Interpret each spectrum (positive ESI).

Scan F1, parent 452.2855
{"m_z": [227.164, 245.174, 209.154, 191.143, 99.081, 93.070, 145.049, 206.045, 85.029, 127.039, 123.117, 105.019, 81.070], "intensity": [100, 72, 29, 3, 3, 3, 3, 3, 3, 3, 3, 2, 2], "ion": ["C13H23O3+", "C13H25O4+", "C13H21O2+", "", "", "", "", "", "", "", "", "", ""]}
Identity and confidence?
Ion formula probably C21H42NO9+. RT = 292 s

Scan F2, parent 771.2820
{"m_z": [271.060, 177.055, 433.113, 771.285, 747.618, 457.114, 379.086, 145.029, 686.614, 381.119, 203.053, 161.170, 255.040, 287.843, 406.306, 83.065], "intensity": [100, 53, 35, 33, 6, 5, 4, 3, 3, 3, 3, 3, 3, 3, 3, 2], "ion": ["C15H11O5+", "C10H9O3+", "C21H21O10+", "precursor", "", "C23H21O10+", "", "", "", "", "", "", "", "", "", ""]}
What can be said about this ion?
Ion formula probably C37H48NaO16+. A better scan would help confirm this. RT = 294 s

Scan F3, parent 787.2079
{"m_z": [287.055, 177.055, 449.107], "intensity": [100, 42, 21], "ion": ["C15H11O6+", "C10H9O3+", "C21H21O11+"]}
Best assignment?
Likely formula C37H38O19 ([M+H]+, ion C37H39O19+). RT = 296 s.
Ranked candidates: COc1cc(C=CC(=O)OCC2OC(Oc3c(-c4ccc(O)cc4)oc4cc(OC5OC(CO)C(O)C(O)C5O)cc(O)c4c3=O)C(O)C(O)C2O)ccc1O as [M+H]+ (0.24); Cyanidin 3-(6''-ferulylglucoside)-5-glucoside, COc1cc(C=CC(=O)OCC2OC(Oc3cc4c(OC5OC(CO)C(O)C(O)C5O)cc(O)cc4[o+]c3-c3ccc(O)c(O)c3)C(O)C(O)C2O)ccc1O as [M]+ (0.04); COc1cc(C=CC(=O)OCC2OC(Oc3cc4oc(-c5ccc(O)cc5)cc(=O)c4c(O)c3OC3OC(CO)C(O)C(O)C3O)C(O)C(O)C2O)ccc1O as [M+H]+ (in silico) (0.03); other (0.69)

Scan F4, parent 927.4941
{"m_z": [125.096, 107.086, 145.049, 85.029, 435.323, 133.049, 453.336, 127.039, 97.029, 109.101, 417.313, 173.132, 115.039, 73.029, 377.284, 161.133, 69.034, 135.116, 95.086, 313.216, 81.070, 121.101], "intensity": [100, 73, 59, 48, 41, 36, 31, 30, 28, 26, 23, 20, 19, 19, 18, 17, 15, 14, 14, 14, 13, 13], "ion": ["C8H13O+", "C8H11+", "", "C4H5O2+", "", "C5H9O4+", "C30H45O3+", "", "C5H5O2+", "C8H13+", "", "", "C5H7O3+", "C3H5O2+", "C27H37O+", "", "C4H5O+", "", "C7H11+", "C21H29O2+", "C6H9+", ""]}
Annotation?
Likely formula C47H74O18 ([M+H]+, ion C47H75O18+). RT = 304 s

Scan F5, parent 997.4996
{"m_z": [127.039, 105.018, 145.049, 231.050, 419.331, 85.029, 97.029, 273.060, 249.060, 109.029, 437.342, 363.092, 345.082, 125.096, 189.039, 223.060, 107.086, 159.117, 213.040, 241.070, 87.008, 401.320], "intensity": [100, 79, 53, 49, 47, 47, 37, 37, 26, 20, 20, 18, 18, 17, 17, 15, 14, 13, 13, 12, 12, 11], "ion": ["", "C3H5O4+", "", "C9H11O7+", "C30H43O+", "C4H5O2+", "C5H5O2+", "C11H13O8+", "C9H13O8+", "C6H5O2+", "C30H45O2+", "C14H19O11+", "C14H17O10+", "C8H13O+", "C7H9O6+", "C11H11O5+", "C8H11+", "", "C9H9O6+", "C11H13O6+", "C3H3O3+", "C30H41+"]}
What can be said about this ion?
Likely formula C50H76O20 ([M+H]+, ion C50H77O20+). RT = 304 s

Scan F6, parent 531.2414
{"m_z": [531.241, 399.198, 513.231, 485.235, 469.242, 369.188, 381.188], "intensity": [100, 33, 11, 5, 4, 3, 1], "ion": ["precursor", "C18H32NaO8+", "C23H38NaO11+ loss of H2O", "C22H38NaO10+ loss of CH2O2", "C22H38NaO9+ loss of CH2O3", "C17H30NaO7+", ""]}
What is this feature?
Ion formula probably C23H40NaO12+. RT = 308 s

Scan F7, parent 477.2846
{"m_z": [337.252, 99.081, 185.132, 95.086, 109.102, 319.239, 355.266, 107.086, 145.101, 187.148, 121.102, 147.117, 173.133, 293.226, 151.112, 239.180, 119.086, 87.045, 441.262, 199.149, 131.086, 171.117], "intensity": [100, 43, 39, 31, 25, 23, 22, 20, 17, 16, 14, 13, 13, 12, 12, 12, 12, 12, 11, 11, 11, 11], "ion": ["C24H33O+", "C6H11O+", "C14H17+", "C7H11+", "C8H13+", "", "", "C8H11+", "", "", "", "", "", "C22H29+", "C10H15O+", "C18H23+", "C9H11+", "C4H7O2+", "C27H37O5+ loss of 2 H2O", "C15H19+", "C10H11+", "C13H15+"]}
What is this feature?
Composition C27H41O7+; not identified further. A better scan would help confirm this. RT = 323 s

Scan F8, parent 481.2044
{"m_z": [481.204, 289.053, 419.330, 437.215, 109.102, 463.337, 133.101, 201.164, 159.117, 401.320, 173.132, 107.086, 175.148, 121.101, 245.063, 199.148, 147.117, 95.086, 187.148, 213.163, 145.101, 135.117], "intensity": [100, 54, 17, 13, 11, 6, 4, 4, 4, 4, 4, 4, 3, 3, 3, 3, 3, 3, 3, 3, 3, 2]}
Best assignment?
Neutral losses: CO2 to 437.215. By mass alone: 109.102 C8H13+, 107.086 C8H11+, 95.086 C7H11+. RT = 327 s

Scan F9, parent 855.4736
{"m_z": [143.107, 439.357, 421.346, 127.112, 127.039, 105.019, 85.029, 145.050, 97.029, 457.368, 231.050, 125.096, 273.060, 141.127, 109.101, 245.190, 109.029, 409.348, 189.163, 173.133, 215.181, 107.086], "intensity": [100, 83, 77, 59, 56, 45, 36, 31, 28, 27, 26, 24, 22, 21, 20, 18, 17, 16, 15, 15, 14, 14], "ion": ["C8H15O2+", "C30H47O2+", "C30H45O+", "C8H15O+", "", "C3H5O4+", "C4H5O2+", "", "C5H5O2+", "C30H49O3+", "C9H11O7+", "C8H13O+", "C11H13O8+", "C9H17O+", "C8H13+", "C17H25O+", "C6H5O2+", "C29H45O+", "C14H21+", "", "", "C8H11+"]}
Annotation?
Likely formula C44H70O16 ([M+H]+, ion C44H71O16+). RT = 328 s

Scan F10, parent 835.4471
{"m_z": [419.331, 145.049, 125.096, 437.342, 97.029, 109.101, 127.039, 107.086, 201.163, 217.159, 187.148, 199.148, 159.116, 401.320, 189.164, 231.050, 121.101, 173.133, 215.180, 95.086, 147.117, 213.164], "intensity": [100, 66, 58, 55, 52, 51, 45, 38, 30, 28, 28, 27, 26, 26, 22, 22, 22, 21, 21, 21, 20, 20], "ion": ["C30H43O+", "", "C8H13O+", "C30H45O2+", "C5H5O2+", "C8H13+", "", "C8H11+", "", "C15H21O+", "", "C15H19+", "", "C30H41+", "C14H21+", "C9H11O7+", "", "", "C16H23+", "C7H11+", "", "C16H21+"]}
Annotation?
Ion formula probably C44H67O15+. RT = 329 s

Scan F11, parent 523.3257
{"m_z": [297.221, 337.252, 355.263, 73.029, 325.253, 99.081, 185.132, 145.101, 95.086, 109.101, 279.211, 173.132, 115.039, 159.117, 147.117, 319.242, 295.242, 239.179, 199.148, 187.148, 203.143, 133.101], "intensity": [100, 98, 94, 72, 37, 36, 31, 26, 23, 23, 21, 21, 20, 19, 18, 17, 15, 15, 14, 14, 14, 14], "ion": ["C21H29O+", "", "C24H35O2+", "C3H5O2+", "C23H33O+", "C6H11O+", "C14H17+", "", "C7H11+", "C8H13+", "C21H27+", "", "C5H7O3+", "", "", "", "C22H31+", "C18H23+", "C15H19+", "", "C14H19O+", ""]}
Best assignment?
Ion formula probably C29H47O8+. A better scan would help confirm this. RT = 330 s

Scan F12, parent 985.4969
{"m_z": [985.497, 201.037, 769.361, 770.367, 883.428, 825.395, 755.344, 869.415, 497.148, 202.045, 881.447, 495.132, 113.021, 967.487, 797.392, 953.478, 870.430, 185.041, 347.094, 783.379, 481.294, 927.449], "intensity": [100, 20, 10, 7, 5, 4, 4, 4, 4, 4, 3, 2, 2, 2, 2, 2, 2, 2, 1, 1, 1, 1], "ion": ["precursor", "C6H10NaO6+", "C36H58NaO16+", "C36H59NaO16+•", "C42H68NaO18+", "", "C35H56NaO16+", "C41H66NaO18+", "C17H30NaO15+", "", "", "C17H28NaO15+", "C3H6NaO3+", "C47H76NaO19+ loss of H2O", "C38H62NaO16+", "", "", "C6H10NaO5+", "C12H20NaO10+", "", "", ""]}
What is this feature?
Ion formula probably C47H78NaO20+. RT = 334 s

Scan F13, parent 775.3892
{"m_z": [127.039, 377.284, 85.029, 509.326, 251.179, 85.065, 109.029, 105.019, 395.294, 159.117, 145.050, 145.101, 491.316, 319.240, 231.050, 775.396, 97.029, 527.341, 173.131, 69.034, 95.086, 159.029], "intensity": [100, 68, 55, 42, 39, 37, 37, 31, 31, 30, 28, 26, 26, 26, 24, 24, 23, 22, 22, 21, 21, 21], "ion": ["", "C27H37O+", "C4H5O2+", "C32H45O5+", "C19H23+", "C5H9O+", "C6H5O2+", "C3H5O4+", "C27H39O2+", "", "", "", "C32H43O4+", "", "C9H11O7+", "precursor", "C5H5O2+", "C25H51O11+", "", "C4H5O+", "C7H11+", "C6H7O5+"]}
Identity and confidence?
Ion formula probably C41H59O14+. RT = 339 s

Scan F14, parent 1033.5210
{"m_z": [437.340, 383.294, 455.351, 375.289, 419.321, 231.049, 365.284, 299.237, 473.362, 363.093, 401.306, 273.060, 491.372, 317.247, 281.225, 249.060, 329.246, 339.268, 259.205, 145.049, 173.132, 187.148], "intensity": [100, 100, 92, 91, 70, 66, 64, 60, 52, 49, 46, 44, 43, 43, 42, 40, 39, 33, 29, 28, 27, 26], "ion": ["C30H45O2+", "C26H39O2+", "C30H47O3+", "C24H39O3+", "", "C9H11O7+", "C26H37O+", "C21H31O+", "C30H49O4+", "C14H19O11+", "C26H41O3+", "C11H13O8+", "C30H51O5+", "C21H33O2+", "", "C9H13O8+", "", "C24H35O+", "C18H27O+", "", "", ""]}
Which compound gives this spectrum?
Likely formula C50H80O22 ([M+H]+, ion C50H81O22+). RT = 344 s

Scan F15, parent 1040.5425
{"m_z": [290.087, 126.055, 168.065, 138.055, 272.076, 386.108, 108.045, 254.065, 84.045, 568.227, 334.999, 368.096, 186.076, 404.119, 746.393, 204.087, 453.346, 610.555, 389.323, 370.716, 108.846, 202.833], "intensity": [100, 46, 42, 31, 17, 13, 6, 6, 6, 5, 5, 5, 5, 4, 4, 4, 3, 3, 3, 3, 3, 3], "ion": ["C11H16NO8+", "C6H8NO2+", "C8H10NO3+", "C7H8NO2+", "C11H14NO7+", "C16H20NO10+", "C6H6NO+", "C11H12NO6+", "C4H6NO+", "", "", "", "C8H12NO4+", "C16H22NO11+", "", "", "", "", "", "", "", ""]}
What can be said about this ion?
Ion formula probably C52H82NO20+. RT = 358 s

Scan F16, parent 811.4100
{"m_z": [313.252, 127.039, 395.294, 295.242, 105.019, 283.242, 85.029, 145.049, 413.304, 97.029, 231.049, 107.086, 377.283, 273.060, 109.029, 331.264, 85.065, 189.164, 95.086, 189.040, 201.164, 207.175], "intensity": [100, 64, 50, 50, 46, 39, 35, 32, 30, 29, 26, 26, 26, 24, 19, 17, 16, 13, 13, 13, 12, 12], "ion": ["C22H33O+", "", "C27H39O2+", "C22H31+", "C3H5O4+", "C21H31+", "C4H5O2+", "", "C27H41O3+", "C5H5O2+", "C9H11O7+", "C8H11+", "C27H37O+", "C11H13O8+", "C6H5O2+", "C22H35O2+", "C5H9O+", "C14H21+", "C7H11+", "C7H9O6+", "", "C14H23O+"]}
Identity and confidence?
Likely formula C41H62O16 ([M+H]+, ion C41H63O16+). RT = 359 s

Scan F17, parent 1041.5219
{"m_z": [1041.523, 997.533, 479.137, 955.525, 497.148, 937.516, 479.203, 670.395, 746.265, 879.474, 347.092, 173.132], "intensity": [100, 40, 26, 8, 3, 3, 2, 2, 1, 1, 1, 1], "ion": ["precursor", "C49H82NaO19+ loss of CO2", "C17H28NaO14+", "C47H80NaO18+ loss of C3H2O3", "C17H30NaO15+", "", "", "", "", "", "", ""]}
Best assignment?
Likely formula C50H82O21 ([M+Na]+, ion C50H82NaO21+). RT = 367 s.
Ranked candidates for C50H82O21 [M+Na]+: CC1CCC2(OC1)OC1CC3C4CCC5CC(OC6OC(COC7OC(C)C(O)C(O)C7O)C(OC7OCC(O)C(O)C7O)C(O)C6OC6OC(CO)C(O)C(O)C6O)CCC5(C)C4CCC3(C)C1C2C (0.07); CC1CCC2(OC1)OC1CC3C4CCC5CC(OC6OC(C)C(O)C(O)C6OC6OCC(OC7OC(CO)C(O)C(O)C7OC7OC(CO)C(O)C(O)C7O)C(O)C6O)CCC5(C)C4CCC3(C)C1C2C (in silico) (0.05); other (0.88)

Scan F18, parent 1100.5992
{"m_z": [626.228, 494.186, 128.071, 464.176, 332.133, 590.207, 314.123, 458.165, 476.176, 188.091, 296.112, 644.238, 1082.588, 1100.598, 572.197, 187.060, 428.155, 168.065, 448.181, 608.220, 127.039, 97.029], "intensity": [100, 69, 39, 38, 31, 15, 13, 12, 11, 8, 7, 7, 7, 6, 6, 5, 4, 4, 3, 3, 3, 3], "ion": ["C25H40NO17+", "C20H32NO13+", "C6H10NO2+", "C19H30NO12+", "C14H22NO8+", "", "C14H20NO7+", "C20H28NO11+", "C20H30NO12+", "C8H14NO4+", "C14H18NO6+", "C25H42NO18+", "C55H88NO20+ loss of H2O", "precursor", "", "C8H11O5+", "C19H26NO10+", "C8H10NO3+", "", "", "", ""]}
Annotation?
Ion formula probably C55H90NO21+. RT = 372 s

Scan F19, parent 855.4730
{"m_z": [439.357, 421.347, 127.112, 127.039, 457.365, 105.019, 85.029, 141.127, 109.101, 145.050, 409.349, 97.029, 245.189, 109.029, 231.050, 123.117, 143.107, 273.060, 185.132, 177.128, 215.179, 191.180], "intensity": [100, 76, 58, 50, 33, 33, 26, 25, 24, 24, 22, 21, 18, 18, 17, 17, 16, 16, 15, 15, 14, 14], "ion": ["C30H47O2+", "C30H45O+", "C8H15O+", "", "", "C3H5O4+", "C4H5O2+", "C9H17O+", "C8H13+", "", "", "C5H5O2+", "C17H25O+", "C6H5O2+", "C9H11O7+", "C9H15+", "C8H15O2+", "C11H13O8+", "C14H17+", "C12H17O+", "C16H23+", "C14H23+"]}
What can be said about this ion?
Likely formula C44H70O16 ([M+H]+, ion C44H71O16+). RT = 374 s

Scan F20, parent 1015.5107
{"m_z": [375.289, 83.050, 473.362, 437.341, 299.237, 455.352, 339.268, 281.226, 109.101, 127.039, 159.117, 419.332, 173.132, 135.117, 95.086, 241.195, 321.258, 357.277, 191.143, 147.117, 185.133, 355.298], "intensity": [100, 100, 40, 35, 22, 21, 19, 16, 12, 12, 12, 12, 11, 11, 10, 10, 10, 9, 9, 9, 8, 8], "ion": ["C24H39O3+", "C5H7O+", "C30H49O4+", "C30H45O2+", "C21H31O+", "C30H47O3+", "C24H35O+", "C21H29+", "C8H13+", "", "", "C30H43O+", "", "", "C7H11+", "C18H25+", "C24H33+", "", "C13H19O+", "", "C14H17+", "C25H39O+"]}
Which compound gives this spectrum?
Ion formula probably C50H79O21+. RT = 384 s

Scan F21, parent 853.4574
{"m_z": [83.050, 375.289, 437.341, 473.363, 339.269, 109.101, 299.237, 159.116, 133.101, 127.039, 217.159, 121.101, 281.226, 85.029, 185.133, 173.132, 357.278, 455.350, 161.132, 187.148, 97.029, 419.330], "intensity": [100, 79, 38, 25, 23, 22, 19, 17, 17, 17, 17, 16, 16, 15, 15, 14, 13, 13, 13, 12, 12, 12], "ion": ["C5H7O+", "C24H39O3+", "C30H45O2+", "C30H49O4+", "C24H35O+", "C8H13+", "C21H31O+", "", "", "", "C15H21O+", "", "C21H29+", "C4H5O2+", "C14H17+", "", "C24H37O2+", "C30H47O3+", "", "", "C5H5O2+", "C30H43O+"]}
What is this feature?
Ion formula probably C44H69O16+. RT = 385 s

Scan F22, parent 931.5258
{"m_z": [313.252, 421.346, 127.112, 109.101, 439.357, 295.242, 145.049, 329.247, 99.081, 85.029, 133.050, 255.210, 81.070, 331.263, 311.237, 143.106, 163.060, 201.163, 127.039, 457.367, 403.336, 97.029], "intensity": [100, 90, 90, 85, 79, 78, 72, 60, 57, 41, 39, 38, 35, 34, 30, 30, 29, 29, 28, 25, 24, 24], "ion": ["C22H33O+", "C30H45O+", "C8H15O+", "C8H13+", "C30H47O2+", "C22H31+", "", "C22H33O2+", "C6H11O+", "C4H5O2+", "C5H9O4+", "C19H27+", "C6H9+", "C22H35O2+", "C22H31O+", "C8H15O2+", "C6H11O5+", "", "", "C30H49O3+", "C30H43+", "C5H5O2+"]}
Annotation?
Ion formula probably C47H79O18+. RT = 385 s

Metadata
Sample origin: Thalictrum dioicum
Acquired on: Orbitrap Fusion
Setting: botanical garden, adult live plants
Material: leaf
Title: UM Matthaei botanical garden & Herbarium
